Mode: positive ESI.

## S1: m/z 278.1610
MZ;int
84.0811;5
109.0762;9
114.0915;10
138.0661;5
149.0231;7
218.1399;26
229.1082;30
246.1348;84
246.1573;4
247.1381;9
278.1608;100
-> Fragments with one fitting formula: 138.0661 C6H8N3O+, 114.0915 C6H12NO+, 109.0762 C6H9N2+, 84.0811 C5H10N+. tR 169 s.

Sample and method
Organism or sample type: Euphorbiaceae
MS platform: Q-Exactive Plus
Preparation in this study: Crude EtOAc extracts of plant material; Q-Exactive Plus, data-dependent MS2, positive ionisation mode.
Extract: ethyl acetate
Method: Q-Exactive Plus, ddMS2, positive mode
Material: plant crude extract
Setting: New Caledonia
Project: New Caledonian Euphorbiaceae part1
